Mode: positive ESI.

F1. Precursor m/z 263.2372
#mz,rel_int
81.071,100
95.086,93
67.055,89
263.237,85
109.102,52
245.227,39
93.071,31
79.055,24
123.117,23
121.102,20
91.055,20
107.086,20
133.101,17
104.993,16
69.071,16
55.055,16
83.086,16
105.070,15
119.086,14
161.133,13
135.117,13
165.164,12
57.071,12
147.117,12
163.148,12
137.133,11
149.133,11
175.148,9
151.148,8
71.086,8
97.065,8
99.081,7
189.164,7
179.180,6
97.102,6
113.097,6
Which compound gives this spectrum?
Mass differences fit H2O to 245.227. Peaks explained: 95.086 C7H11+, 81.071 C6H9+. Composition C18H31O+; not identified further. Class: Fatty Acyls. Energy setting: 27.5.

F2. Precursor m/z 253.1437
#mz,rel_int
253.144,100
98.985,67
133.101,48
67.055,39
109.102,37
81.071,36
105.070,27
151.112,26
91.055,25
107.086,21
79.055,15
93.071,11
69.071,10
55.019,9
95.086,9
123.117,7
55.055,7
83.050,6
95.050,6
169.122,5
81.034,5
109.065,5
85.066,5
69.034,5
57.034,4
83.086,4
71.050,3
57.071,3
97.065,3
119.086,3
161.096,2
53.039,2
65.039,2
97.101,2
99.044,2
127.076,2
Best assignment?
Mass differences fit C6H10O4 to 107.086. Peaks explained: 151.112 C10H15O+, 133.101 C10H13+, 109.102 C8H13+, 105.070 C8H9+, 81.071 C6H9+, 67.055 C5H7+. Composition C14H21O4+; not identified further. Energy setting: 27.5.

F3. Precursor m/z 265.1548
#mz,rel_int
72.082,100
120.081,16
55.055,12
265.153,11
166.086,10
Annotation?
Assigned ions: 166.086 C9H12NO2+, 120.081 C8H10N+, 72.082 C4H10N+, 55.055 C4H7+. [M+H]+ of C14H20N2O3; probably Valylphenylalanine, CC(C)C(N)C(=O)NC(Cc1ccccc1)C(=O)O or a near isomer. Class: Carboxylic acids and derivatives. Energy setting: 27.5.
Possible structures for C14H20N2O3 [M+H]+ (probability): 0.77 Valylphenylalanine, CC(C)C(N)C(=O)NC(Cc1ccccc1)C(=O)O; 0.23 something else

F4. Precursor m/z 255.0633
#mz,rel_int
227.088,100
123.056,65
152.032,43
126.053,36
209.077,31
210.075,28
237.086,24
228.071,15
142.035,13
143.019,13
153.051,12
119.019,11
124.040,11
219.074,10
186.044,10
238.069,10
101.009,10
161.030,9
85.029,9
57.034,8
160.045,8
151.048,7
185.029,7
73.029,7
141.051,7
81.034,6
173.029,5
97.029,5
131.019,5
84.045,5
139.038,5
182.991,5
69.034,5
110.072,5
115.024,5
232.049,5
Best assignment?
Low-mass fragments fit 124.040 C6H6NO2+, 123.056 C6H7N2O+, 97.029 C5H5O2+, 81.034 C5H5O+. Formula: undetermined. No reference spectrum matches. Energy setting: 27.5.

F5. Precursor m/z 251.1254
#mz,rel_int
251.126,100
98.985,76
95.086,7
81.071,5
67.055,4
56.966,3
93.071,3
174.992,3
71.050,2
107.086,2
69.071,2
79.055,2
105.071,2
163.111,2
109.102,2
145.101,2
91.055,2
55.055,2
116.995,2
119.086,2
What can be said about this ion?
Low-mass fragments fit 95.086 C7H11+. Candidate ion formulas, none certain: C12H20NaO4+ 0.10. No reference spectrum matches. Energy setting: 27.5.

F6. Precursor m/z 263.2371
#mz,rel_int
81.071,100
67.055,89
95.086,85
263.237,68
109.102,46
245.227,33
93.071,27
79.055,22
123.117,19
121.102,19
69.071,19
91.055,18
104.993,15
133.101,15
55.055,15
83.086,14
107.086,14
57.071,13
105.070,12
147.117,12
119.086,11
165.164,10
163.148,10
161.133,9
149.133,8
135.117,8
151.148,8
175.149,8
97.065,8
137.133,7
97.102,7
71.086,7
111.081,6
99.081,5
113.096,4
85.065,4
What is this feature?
Mass differences fit H2O to 245.227. Assigned ions: 245.227 C18H29+, 109.102 C8H13+, 95.086 C7H11+, 93.071 C7H9+, 81.071 C6H9+, 67.055 C5H7+. Composition C18H31O+; not identified further. Class: Fatty Acyls. Energy setting: 27.5.

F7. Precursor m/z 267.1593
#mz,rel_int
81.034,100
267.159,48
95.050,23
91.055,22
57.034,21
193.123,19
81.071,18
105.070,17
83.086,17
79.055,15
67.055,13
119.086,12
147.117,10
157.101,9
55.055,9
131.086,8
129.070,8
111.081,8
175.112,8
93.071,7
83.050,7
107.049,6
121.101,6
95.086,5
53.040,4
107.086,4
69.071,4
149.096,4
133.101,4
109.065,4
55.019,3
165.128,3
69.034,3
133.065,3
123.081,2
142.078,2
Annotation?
Assigned ions: 95.050 C6H7O+, 91.055 C7H7+, 81.034 C5H5O+, 57.034 C3H5O+. C15H23O4+; most likely C15H22O4 as [M+H]+. No structure assigned. Energy setting: 27.5.
Possible structures for C15H22O4 [M+H]+ (probability): 0.14 O=C(CCCCCCCc1ccco1)OCC1CO1 (in silico); 0.86 something else

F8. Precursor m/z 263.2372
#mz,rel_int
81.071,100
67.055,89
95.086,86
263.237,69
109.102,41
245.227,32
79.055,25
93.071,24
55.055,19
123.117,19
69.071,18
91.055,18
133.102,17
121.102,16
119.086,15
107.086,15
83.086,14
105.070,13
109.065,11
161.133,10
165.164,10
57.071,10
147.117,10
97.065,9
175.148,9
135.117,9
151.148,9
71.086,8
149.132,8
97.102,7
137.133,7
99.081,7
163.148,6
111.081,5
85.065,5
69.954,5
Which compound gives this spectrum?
Mass differences fit H2O to 245.227. Assigned ions: 109.102 C8H13+, 95.086 C7H11+, 81.071 C6H9+, 67.055 C5H7+. Composition C18H31O+; not identified further. Class: Fatty Acyls. Energy setting: 27.5.

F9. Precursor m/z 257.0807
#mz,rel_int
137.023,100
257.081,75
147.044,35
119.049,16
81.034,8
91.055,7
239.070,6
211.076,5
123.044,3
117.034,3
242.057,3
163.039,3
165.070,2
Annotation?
Peaks explained: 147.044 C9H7O2+, 137.023 C7H5O3+, 119.049 C8H7O+, 81.034 C5H5O+. [M+H]+ of C15H12O4; probably isoliquiritigenin, O=C(C=Cc1ccc(O)cc1)c1ccc(O)cc1O or a near isomer. Class: Linear 1,3-diarylpropanoids. Energy setting: 27.5.
Possible structures for C15H12O4 [M+H]+ (probability): 0.42 isoliquiritigenin, O=C(C=Cc1ccc(O)cc1)c1ccc(O)cc1O; 0.12 Liquiritigenin, O=C1CC(c2ccc(O)cc2)Oc2cc(O)ccc21; 0.46 something else

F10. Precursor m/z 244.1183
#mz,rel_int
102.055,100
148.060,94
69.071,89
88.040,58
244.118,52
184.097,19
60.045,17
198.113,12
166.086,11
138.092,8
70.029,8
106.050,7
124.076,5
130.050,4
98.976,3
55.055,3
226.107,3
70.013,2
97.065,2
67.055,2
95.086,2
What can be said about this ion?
Mass differences fit CH2O2 to 198.113, C2H4O2 to 184.097. Peaks explained: 184.097 C9H14NO3+, 148.060 C5H10NO4+, 102.055 C4H8NO2+, 88.040 C3H6NO2+, 69.071 C5H9+, 60.045 C2H6NO+. C11H18NO5+; most likely C11H17NO5 as [M+H]+. No structure assigned. Class: Carboxylic acids and derivatives. Energy setting: 27.5.

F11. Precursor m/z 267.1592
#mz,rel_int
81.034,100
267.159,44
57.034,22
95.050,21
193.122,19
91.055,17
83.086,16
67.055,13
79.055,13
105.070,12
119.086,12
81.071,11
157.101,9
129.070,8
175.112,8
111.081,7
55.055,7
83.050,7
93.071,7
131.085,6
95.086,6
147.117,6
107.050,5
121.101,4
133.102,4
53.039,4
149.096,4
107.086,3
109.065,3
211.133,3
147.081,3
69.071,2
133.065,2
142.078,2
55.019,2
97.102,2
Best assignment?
C15H23O4+; most likely C15H22O4 as [M+H]+. No structure assigned. Energy setting: 27.5.
Possible structures for C15H22O4 [M+H]+ (probability): 0.14 O=C(CCCCCCCc1ccco1)OCC1CO1 (in silico); 0.86 something else

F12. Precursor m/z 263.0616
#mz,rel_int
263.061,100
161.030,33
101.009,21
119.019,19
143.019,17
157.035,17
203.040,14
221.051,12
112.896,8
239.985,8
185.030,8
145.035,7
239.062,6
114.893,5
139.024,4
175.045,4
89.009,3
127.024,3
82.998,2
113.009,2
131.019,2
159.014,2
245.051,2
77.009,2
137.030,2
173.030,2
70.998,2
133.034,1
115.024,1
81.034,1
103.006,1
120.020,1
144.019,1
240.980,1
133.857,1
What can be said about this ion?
Mass differences fit C2H2O to 221.051, C2H4O2 to 203.040, C6H10O5 to 101.009. Formula: undetermined. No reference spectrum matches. Energy setting: 27.5.

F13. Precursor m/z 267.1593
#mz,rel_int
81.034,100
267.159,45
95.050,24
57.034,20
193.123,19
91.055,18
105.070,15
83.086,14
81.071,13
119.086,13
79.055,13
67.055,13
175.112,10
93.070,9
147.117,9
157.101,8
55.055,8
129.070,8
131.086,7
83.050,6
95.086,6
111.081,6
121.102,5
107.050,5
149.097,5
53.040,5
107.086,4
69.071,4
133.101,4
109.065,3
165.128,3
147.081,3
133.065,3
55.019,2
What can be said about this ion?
Main product ions: 95.050 C6H7O+, 81.034 C5H5O+, 57.034 C3H5O+. C15H23O4+; most likely C15H22O4 as [M+H]+. No structure assigned. Energy setting: 27.5.
Possible structures for C15H22O4 [M+H]+ (probability): 0.14 O=C(CCCCCCCc1ccco1)OCC1CO1 (in silico); 0.86 something else

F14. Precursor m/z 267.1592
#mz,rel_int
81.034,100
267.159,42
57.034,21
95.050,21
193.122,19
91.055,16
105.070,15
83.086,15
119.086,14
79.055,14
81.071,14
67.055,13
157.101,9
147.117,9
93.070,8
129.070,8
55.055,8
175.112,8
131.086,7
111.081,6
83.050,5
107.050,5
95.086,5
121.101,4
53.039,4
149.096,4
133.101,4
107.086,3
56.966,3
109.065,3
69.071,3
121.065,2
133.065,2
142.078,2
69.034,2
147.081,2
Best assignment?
Fragment formulas: 193.122 C12H17O2+, 105.070 C8H9+, 95.050 C6H7O+, 91.055 C7H7+, 81.034 C5H5O+, 57.034 C3H5O+. C15H23O4+; most likely C15H22O4 as [M+H]+. No structure assigned. Energy setting: 27.5.
Possible structures for C15H22O4 [M+H]+ (probability): 0.14 O=C(CCCCCCCc1ccco1)OCC1CO1 (in silico); 0.86 something else

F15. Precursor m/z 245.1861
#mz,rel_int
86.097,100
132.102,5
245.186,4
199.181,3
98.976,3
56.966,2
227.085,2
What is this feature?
Assigned ions: 132.102 C6H14NO2+, 86.097 C5H12N+. [M+H]+ of C12H24N2O3; a weak lead is H-Leu-Ile-OH, CCC(C)C(NC(=O)C(N)CC(C)C)C(=O)O or something close to it. Class: Carboxylic acids and derivatives. Energy setting: 27.5.
Possible structures for C12H24N2O3 [M+H]+ (probability): 0.06 Isoleucylisoleucine, CCC(C)C(N)C(=O)NC(C(=O)O)C(C)CC; 0.05 Leucylleucine, CC(C)CC(N)C(=O)NC(CC(C)C)C(=O)O; 0.05 H-Leu-Ile-OH, CCC(C)C(NC(=O)C(N)CC(C)C)C(=O)O; 0.04 H-Ile-Leu-OH, CCC(C)C(N)C(=O)NC(CC(C)C)C(=O)O; 0.80 something else

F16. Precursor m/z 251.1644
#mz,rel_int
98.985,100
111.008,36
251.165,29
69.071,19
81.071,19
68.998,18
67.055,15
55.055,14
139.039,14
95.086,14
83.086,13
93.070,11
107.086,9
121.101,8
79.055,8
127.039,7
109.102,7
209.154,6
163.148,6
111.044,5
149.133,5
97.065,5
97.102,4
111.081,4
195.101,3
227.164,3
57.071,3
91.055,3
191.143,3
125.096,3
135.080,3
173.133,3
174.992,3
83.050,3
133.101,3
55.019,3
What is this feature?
Composition C15H23O3+; not identified further. Energy setting: 27.5.

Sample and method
Species named by the depositors: Rhynchosia volubilis
Mass spectrometer: Q Exactive
Dataset: Reference metabolome of Rhynchosia volubilis, several tissues, redundant spectra removed
